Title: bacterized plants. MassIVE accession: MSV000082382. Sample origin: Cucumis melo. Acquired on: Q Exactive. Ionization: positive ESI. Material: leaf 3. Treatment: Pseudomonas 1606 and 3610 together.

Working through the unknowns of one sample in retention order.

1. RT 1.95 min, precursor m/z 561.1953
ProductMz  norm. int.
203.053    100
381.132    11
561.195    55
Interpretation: [M+Na]+ of C26H34O12; probably Tanegoside (Not validated), COc1cc(C2OCC(C(OC3OC(CO)C(O)C(O)C3O)c3ccc(O)c(OC)c3)C2CO)ccc1O or a near isomer. Class: Lignan glycosides.
Possible structures for C26H34O12 [M+Na]+ (probability): Tanegoside (Not validated), COc1cc(C2OCC(C(OC3OC(CO)C(O)C(O)C3O)c3ccc(O)c(OC)c3)C2CO)ccc1O 0.18 | none of these 0.82
Assigned peaks: 561.195 precursor | 381.132 C20H22NaO6+ | 203.053 C6H12NaO6+

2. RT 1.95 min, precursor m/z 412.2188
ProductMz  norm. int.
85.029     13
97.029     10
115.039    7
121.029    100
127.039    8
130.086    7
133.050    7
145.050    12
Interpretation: Tentatively 3-Hexenylvicianoside, CCC=CCCOC1OC(COC2OCC(O)C(O)C2O)C(O)C(O)C1O or a related isomer (C17H30O10, [M+NH4]+).
Assigned peaks: 145.050 C6H9O4+ | 133.050 C5H9O4+ | 127.039 C6H7O3+ | 121.029 C7H5O2+ | 115.039 C5H7O3+ | 97.029 C5H5O2+ | 85.029 C4H5O2+

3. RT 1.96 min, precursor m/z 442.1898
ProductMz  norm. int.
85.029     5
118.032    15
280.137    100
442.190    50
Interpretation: Precursor loses C6H10O5 to 280.137. Ranked ion formulas (unconfirmed): C21H32NO7S+ 0.84. If C21H32NO7S+: peaks explained: 280.137 C15H22NO2S+, 118.032 C4H8NOS+, 85.029 C4H5O2+. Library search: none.

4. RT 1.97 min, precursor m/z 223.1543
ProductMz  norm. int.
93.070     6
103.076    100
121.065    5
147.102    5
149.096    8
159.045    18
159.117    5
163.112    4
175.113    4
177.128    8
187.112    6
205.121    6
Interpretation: [M+H]+ of C10H22O5; probably Tetraglyme, COCCOCCOCCOCCOC or a near isomer.
Possible structures for C10H22O5 [M+H]+ (probability): Tetraglyme, COCCOCCOCCOCCOC 0.49 | none of these 0.51
Assigned peaks: 147.102 C7H15O3+ | 121.065 C8H9O+ | 103.076 C5H11O2+ | 93.070 C7H9+

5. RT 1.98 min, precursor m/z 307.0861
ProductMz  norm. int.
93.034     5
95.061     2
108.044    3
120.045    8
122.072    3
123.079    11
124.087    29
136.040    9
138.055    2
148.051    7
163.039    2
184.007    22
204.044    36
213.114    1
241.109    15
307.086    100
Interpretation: [M+H]+ of C13H14N4O3S, probably Cc1cc(C)nc(NS(=O)(=O)c2ccc(NC=O)cc2)n1.
Possible structures for C13H14N4O3S [M+H]+ (probability): Cc1cc(C)nc(NS(=O)(=O)c2ccc(NC=O)cc2)n1 0.73 | none of these 0.27
Assigned peaks: 307.086 precursor | 241.109 C13H13N4O+ | 213.114 C12H13N4+ | 204.044 C6H10N3O3S+ | 184.007 C7H6NO3S+ from *S(=O)(=O)c1ccc(NC=O)cc1 | 163.039 C9H7O3+ | 148.051 C7H6N3O+ | 138.055 C7H8NO2+ | 136.040 C7H6NO2+ | 124.087 C6H10N3+ from *Nc1nc(C)cc(C)n1 | 123.079 C6H9N3+• | 122.072 C6H8N3+ from *Nc1nc(C)cc(C)n1 | 120.045 C7H6NO+ from *c1ccc(NC=O)cc1 | 108.044 C6H6NO+ | 95.061 C5H7N2+ | 93.034 C6H5O+

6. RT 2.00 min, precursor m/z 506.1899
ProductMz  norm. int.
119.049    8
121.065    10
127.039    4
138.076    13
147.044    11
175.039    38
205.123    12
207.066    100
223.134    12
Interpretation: Tentative composition C21H32NO13+. Another ion of the same compound would help confirm this.
Assigned peaks: 223.134 C13H19O3+ | 207.066 C11H11O4+ | 205.123 C13H17O2+ | 175.039 C10H7O3+ | 147.044 C9H7O2+ | 127.039 C6H7O3+ | 121.065 C8H9O+ | 119.049 C8H7O+

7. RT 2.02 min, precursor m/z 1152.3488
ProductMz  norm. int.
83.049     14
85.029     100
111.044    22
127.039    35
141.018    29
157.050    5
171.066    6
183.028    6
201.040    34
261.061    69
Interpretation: Fragments with one fitting formula: 127.039 C6H7O3+, 111.044 C6H7O2+, 85.029 C4H5O2+, 83.049 C5H7O+. Formula: undetermined. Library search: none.

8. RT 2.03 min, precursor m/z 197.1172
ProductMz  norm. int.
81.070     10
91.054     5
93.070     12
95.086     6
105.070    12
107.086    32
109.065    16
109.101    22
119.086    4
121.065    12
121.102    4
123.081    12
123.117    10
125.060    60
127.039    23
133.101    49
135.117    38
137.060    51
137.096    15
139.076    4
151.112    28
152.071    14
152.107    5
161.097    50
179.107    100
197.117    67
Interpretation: Tentatively Loliolide, CC1(C)CC(O)CC2(C)OC(=O)C=C12 (C11H16O3, [M+H]+).
Possible structures for C11H16O3 [M+H]+ (probability): Loliolide, CC1(C)CC(O)CC2(C)OC(=O)C=C12 0.61 | none of these 0.39
Assigned peaks: 197.117 precursor | 179.107 C11H15O2+ | 161.097 C11H13O+ | 151.112 C10H15O+ | 139.076 C8H11O2+ | 137.096 C9H13O+ | 137.060 C8H9O2+ | 135.117 C10H15+ | 133.101 C10H13+ | 127.039 C6H7O3+ | 125.060 C7H9O2+ | 123.117 C9H15+ | 123.081 C8H11O+ | 121.102 C9H13+ | 121.065 C8H9O+ | 119.086 C9H11+ | 109.101 C8H13+ | 109.065 C7H9O+ | 107.086 C8H11+ | 105.070 C8H9+ | 95.086 C7H11+ | 93.070 C7H9+ | 91.054 C7H7+ | 81.070 C6H9+

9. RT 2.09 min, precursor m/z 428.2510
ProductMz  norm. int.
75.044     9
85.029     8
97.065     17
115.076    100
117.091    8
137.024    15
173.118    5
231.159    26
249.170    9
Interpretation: Ranked ion formulas (unconfirmed): C18H38NO10+ 0.53. The first would be C18H34O10 as [M+NH4]+. If C18H38NO10+: assigned ions: 249.170 C12H25O5+, 231.159 C12H23O4+, 173.118 C9H17O3+, 137.024 C7H5O3+, 117.091 C6H13O2+, 115.076 C6H11O2+, 97.065 C6H9O+, 85.029 C4H5O2+, 75.044 C3H7O2+. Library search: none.

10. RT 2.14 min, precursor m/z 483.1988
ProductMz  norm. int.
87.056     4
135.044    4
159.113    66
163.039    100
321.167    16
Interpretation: Fragments with one fitting formula: 159.113 C7H15N2O2+. Ranked ion formulas (unconfirmed): C22H31N2O10+ 0.43. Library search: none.

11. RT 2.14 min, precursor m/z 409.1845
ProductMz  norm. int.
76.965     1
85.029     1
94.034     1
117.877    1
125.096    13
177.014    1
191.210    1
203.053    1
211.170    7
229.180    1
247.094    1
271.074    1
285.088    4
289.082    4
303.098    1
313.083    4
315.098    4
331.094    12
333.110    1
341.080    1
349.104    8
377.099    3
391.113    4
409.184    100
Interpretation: Ion formula C19H30NaO8+; adduct and structure open. Another ion of the same compound would help confirm this.

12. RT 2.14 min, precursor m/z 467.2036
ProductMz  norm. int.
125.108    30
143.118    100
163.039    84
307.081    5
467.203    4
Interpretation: Tentative composition C22H31N2O9+.
Assigned peaks: 467.203 precursor | 307.081 C15H15O7+ | 163.039 C9H7O3+ | 143.118 C7H15N2O+ | 125.108 C7H13N2+

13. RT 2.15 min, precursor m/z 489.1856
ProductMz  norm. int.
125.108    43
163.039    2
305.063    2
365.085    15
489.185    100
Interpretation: Fragments with one fitting formula: 125.108 C7H13N2+. Ranked ion formulas (unconfirmed): C22H30N2NaO9+ 0.40; C28H29N2O4S+ 0.25. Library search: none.

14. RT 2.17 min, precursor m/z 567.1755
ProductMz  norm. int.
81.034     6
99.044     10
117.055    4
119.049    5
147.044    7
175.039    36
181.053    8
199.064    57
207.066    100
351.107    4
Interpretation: Tentative composition C23H35O14S+. Another ion of the same compound would help confirm this.
Assigned peaks: 351.107 C17H19O8+ | 207.066 C11H11O4+ | 199.064 C6H15O5S+ | 181.053 C6H13O4S+ | 175.039 C10H7O3+ | 147.044 C9H7O2+ | 119.049 C8H7O+ | 117.055 C5H9O3+ | 99.044 C5H7O2+ | 81.034 C5H5O+

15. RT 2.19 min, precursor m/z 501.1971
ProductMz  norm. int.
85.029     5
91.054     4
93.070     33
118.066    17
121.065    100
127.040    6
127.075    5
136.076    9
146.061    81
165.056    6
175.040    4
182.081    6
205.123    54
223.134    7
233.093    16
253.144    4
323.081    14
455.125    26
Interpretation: Fragments with one fitting formula: 127.040 C6H7O3+, 121.065 C8H9O+, 118.066 C8H8N+, 93.070 C7H9+. Formula: undetermined. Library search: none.

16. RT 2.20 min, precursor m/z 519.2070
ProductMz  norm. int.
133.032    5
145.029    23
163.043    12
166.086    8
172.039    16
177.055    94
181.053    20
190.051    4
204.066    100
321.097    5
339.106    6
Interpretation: Tentative composition C23H35O13+. Another ion of the same compound would help confirm this. Much of the strong signal is not assigned to this ion.
